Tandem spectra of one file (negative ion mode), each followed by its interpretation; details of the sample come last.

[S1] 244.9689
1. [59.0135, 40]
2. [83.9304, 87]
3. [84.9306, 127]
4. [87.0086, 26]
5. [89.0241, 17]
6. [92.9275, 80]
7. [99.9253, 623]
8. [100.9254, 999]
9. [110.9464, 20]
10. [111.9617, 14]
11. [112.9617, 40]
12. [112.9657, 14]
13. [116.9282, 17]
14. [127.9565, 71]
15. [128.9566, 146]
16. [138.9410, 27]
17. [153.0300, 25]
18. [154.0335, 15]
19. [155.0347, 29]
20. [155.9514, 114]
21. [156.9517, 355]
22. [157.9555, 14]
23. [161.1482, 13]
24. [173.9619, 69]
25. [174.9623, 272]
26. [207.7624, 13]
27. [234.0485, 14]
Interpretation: Likely inorganic or metal-containing ion. tR 6.4 min. Collision energy 35.

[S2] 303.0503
1. [58.0341, 11]
2. [59.0135, 16]
3. [70.9458, 20]
4. [72.9428, 12]
5. [92.0252, 16]
6. [97.8925, 10]
7. [135.0306, 999] C5H3N4O- from *n1cnc2c(=O)nc[nH]c21
8. [243.1089, 12]
9. [267.0722, 140] C10H11N4O5- loss of HCl
Interpretation: Likely Inosine, O=c1nc[nH]c2c1ncn2C1OC(CO)C(O)C1O (C10H12N4O5, [M+Cl]-). tR 5.9 min. Collision energy 35.
Possible structures for C10H12N4O5 [M+Cl]- (probability): 0.77 Inosine, O=c1nc[nH]c2c1ncn2C1OC(CO)C(O)C1O; 0.23 other

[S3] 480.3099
1. [78.9586, 55] O3P-
2. [152.9952, 19]
3. [168.0424, 27]
4. [224.0685, 77] C7H15NO5P-
5. [242.0790, 18]
6. [255.2319, 999] C16H31O2-
7. [255.2560, 12]
8. [256.2353, 29]
9. [283.2631, 46] C18H35O2- loss of C5H12NO5P
10. [480.3083, 67] C23H47NO7P- precursor
Interpretation: C23H47NO7P-; most likely C23H48NO7P as [M-H]-. No structure assigned. tR 2.3 min. Collision energy 35.
Possible structures for C23H48NO7P [M-H]- (probability): 0.30 CCCCCCCCCCCCCCCC(=O)OCC(O)COP(=O)(O)OCCN(C)C; 0.70 other

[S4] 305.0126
1. [59.0134, 30]
2. [68.9954, 649] CF3-
3. [79.9569, 90]
4. [112.9850, 999] C2F3O2- loss of C6H8O7
Interpretation: C8H8F3O9-; most likely C6H8O7 as [M+CF3COO]-. No structure assigned. This ion alone may not settle the call. tR 3.5 min. Collision energy 35.

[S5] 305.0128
1. [59.0134, 54] C2H3O2-
2. [61.9879, 126]
3. [68.9954, 689] CF3-
4. [79.9569, 96]
5. [84.0086, 70]
6. [110.0242, 22]
7. [111.0196, 11]
8. [112.0401, 10]
9. [112.9850, 999] C2F3O2- loss of C6H8O7
10. [113.0351, 16]
11. [134.0228, 67]
12. [135.0262, 18]
13. [155.0457, 33]
14. [245.0771, 21]
Interpretation: Tentative composition C8H8F3O9-. This ion alone may not settle the call. tR 4.3 min. Collision energy 35.

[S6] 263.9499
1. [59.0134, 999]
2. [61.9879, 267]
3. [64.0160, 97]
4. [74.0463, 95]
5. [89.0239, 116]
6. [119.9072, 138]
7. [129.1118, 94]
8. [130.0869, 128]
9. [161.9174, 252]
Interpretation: Fragments with one fitting formula: 59.0134 C2H3O2-. tR 6.8 min. Collision energy 35.

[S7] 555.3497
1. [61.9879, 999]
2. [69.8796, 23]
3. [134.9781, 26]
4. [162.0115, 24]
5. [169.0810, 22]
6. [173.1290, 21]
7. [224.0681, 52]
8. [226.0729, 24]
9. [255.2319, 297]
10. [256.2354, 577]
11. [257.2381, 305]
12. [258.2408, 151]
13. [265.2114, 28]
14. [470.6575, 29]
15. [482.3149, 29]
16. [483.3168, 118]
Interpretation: The ion is C26H53NO9P-. What was isolated is the M+1 isotope of that ion. tR 5.5 min. Collision energy 35.

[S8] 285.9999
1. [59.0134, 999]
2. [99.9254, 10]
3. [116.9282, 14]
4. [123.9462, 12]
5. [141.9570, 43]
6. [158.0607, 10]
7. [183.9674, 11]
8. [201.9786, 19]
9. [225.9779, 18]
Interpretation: Fragments with one fitting formula: 59.0134 C2H3O2-. Formula candidates: C5H10N3O7P2- (score 0.09, explains 68%). tR 4.6 min. Collision energy 35.

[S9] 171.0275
1. [41.0029, 53] C2HO- loss of C3H7NaO4
2. [41.9981, 73]
3. [43.0185, 236] C2H3O- loss of C3H5NaO4
4. [50.8944, 13]
5. [59.0134, 91] C2H3O2- loss of C3H5NaO3
6. [68.9955, 22]
7. [71.0498, 13]
8. [75.0084, 31]
9. [76.9573, 12]
10. [83.9304, 23]
11. [89.0239, 999] C3H5O3- loss of C2H3NaO2
12. [99.0810, 17]
13. [99.9354, 13]
14. [100.0399, 19]
15. [109.0656, 13]
16. [141.1275, 12]
Interpretation: [M-H+HCOONa]- of C4H8O3; best candidate, uncertain: 3-hydroxybutyric acid, CC(O)CC(=O)O. This ion alone may not settle the call. The spectrum may be mixed. tR 6.8 min. Collision energy 35.

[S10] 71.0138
1. [40.0079, 68]
2. [40.6411, 67]
3. [41.0028, 999] C2HO- loss of CH2O
4. [43.0185, 276] C2H3O- loss of CO
5. [45.7214, 61]
6. [49.2451, 64]
7. [58.4394, 57]
8. [60.2036, 64]
9. [66.7617, 59]
10. [69.1258, 61]
11. [71.0134, 224] C3H3O2- precursor
Interpretation: [M-H]- of C3H4O2; best candidate, uncertain: Acrylic acid, C=CC(=O)O. tR 6.4 min. Collision energy 35.
Possible structures for C3H4O2 [M-H]- (probability): 0.59 Acrylic acid, C=CC(=O)O; 0.41 other

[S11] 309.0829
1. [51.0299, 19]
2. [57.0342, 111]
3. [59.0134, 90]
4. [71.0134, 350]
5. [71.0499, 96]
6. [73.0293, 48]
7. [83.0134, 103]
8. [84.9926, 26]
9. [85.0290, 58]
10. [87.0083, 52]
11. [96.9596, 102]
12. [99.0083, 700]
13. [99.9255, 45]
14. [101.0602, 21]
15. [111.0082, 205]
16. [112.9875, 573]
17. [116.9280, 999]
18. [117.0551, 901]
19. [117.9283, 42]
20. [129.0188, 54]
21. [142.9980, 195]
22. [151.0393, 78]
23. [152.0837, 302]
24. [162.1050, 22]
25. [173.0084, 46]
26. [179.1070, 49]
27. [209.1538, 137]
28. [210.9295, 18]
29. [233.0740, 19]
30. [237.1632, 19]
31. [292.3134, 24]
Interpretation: Fragments with one fitting formula: 142.9980 C5H3O5-, 129.0188 C5H5O4-, 117.0551 C5H9O3-, 111.0082 C5H3O3-, 99.0083 C4H3O3-, 87.0083 C3H3O3-, 85.0290 C4H5O2-, 83.0134 C4H3O2-, 71.0499 C4H7O-, 71.0134 C3H3O2-, 59.0134 C2H3O2-, 57.0342 C3H5O-. tR 3.5 min. Collision energy 35.

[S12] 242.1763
1. [56.8982, 60]
2. [58.0295, 60] C2H4NO- loss of C11H20O2
3. [59.0134, 172] C2H3O2- loss of C11H21NO
4. [61.9879, 180]
5. [65.0656, 53]
6. [68.9953, 264]
7. [79.9569, 356]
8. [83.0498, 72] C5H7O- loss of C8H17NO2
9. [91.0736, 51]
10. [106.0322, 66]
11. [112.9850, 172]
12. [114.8529, 51]
13. [122.0458, 56]
14. [123.0715, 55]
15. [163.0394, 415]
16. [163.0760, 203]
17. [181.1590, 674] C12H21O- loss of CH3NO2
18. [224.1653, 59] C13H22NO2- loss of H2O
19. [225.1486, 486] C13H21O3- loss of NH3
20. [242.1752, 999] C13H24NO3- precursor
Interpretation: Tentative composition C13H24NO3-. tR 0.7 min. Collision energy 35.

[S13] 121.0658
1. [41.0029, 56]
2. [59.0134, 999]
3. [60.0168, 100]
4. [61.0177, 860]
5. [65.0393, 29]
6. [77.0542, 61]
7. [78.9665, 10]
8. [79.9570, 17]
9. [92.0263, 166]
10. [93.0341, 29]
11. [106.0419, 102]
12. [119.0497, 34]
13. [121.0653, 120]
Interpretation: Fragments with one fitting formula: 41.0029 C2HO-. The spectrum may be mixed. tR 1.9 min. Collision energy 35.

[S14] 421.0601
1. [79.9570, 39]
2. [80.9647, 999] HO3S-
3. [121.0289, 15]
4. [123.0446, 20]
5. [176.0472, 79]
6. [199.0063, 11]
7. [341.1018, 92] C19H17O6- loss of SO3
8. [421.0589, 41] C19H17O9S- precursor
Interpretation: C19H17O9S-; most likely C19H18O9S as [M-H]-. No structure assigned. This scan alone may not settle the call. tR 0.8 min. Collision energy 35.

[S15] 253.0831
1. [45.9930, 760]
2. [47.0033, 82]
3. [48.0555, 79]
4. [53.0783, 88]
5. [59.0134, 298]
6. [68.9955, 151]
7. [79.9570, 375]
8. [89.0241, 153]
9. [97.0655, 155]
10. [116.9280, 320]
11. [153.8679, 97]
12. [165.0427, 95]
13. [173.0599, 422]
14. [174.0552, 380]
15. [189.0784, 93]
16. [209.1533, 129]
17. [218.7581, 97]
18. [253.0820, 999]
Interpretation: The ion is C11H13N2O5-. This scan alone may not settle the call. tR 0.7 min. Collision energy 35.

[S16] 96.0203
1. [41.0141, 57]
2. [41.9981, 999] CNO- loss of C2H2N2
3. [69.0090, 688] C2HN2O- loss of HCN
4. [93.9260, 13]
5. [96.0198, 245] C3H2N3O- precursor
Interpretation: C3H2N3O-; most likely C3H3N3O as [M-H]-. No structure assigned. tR 7.3 min. Collision energy 35.

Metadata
Species: Homo sapiens
Mass spectrometer: Thermo Orbitrap Fusion Lumos Tribrid
Study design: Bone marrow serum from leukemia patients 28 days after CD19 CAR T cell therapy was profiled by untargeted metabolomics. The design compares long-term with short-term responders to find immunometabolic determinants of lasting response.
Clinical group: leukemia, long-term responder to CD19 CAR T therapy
Method: HILIC negative
Material: bone marrow serum
Time: day 28 after CAR T infusion
Treatment: CD19 CAR T cell therapy
Data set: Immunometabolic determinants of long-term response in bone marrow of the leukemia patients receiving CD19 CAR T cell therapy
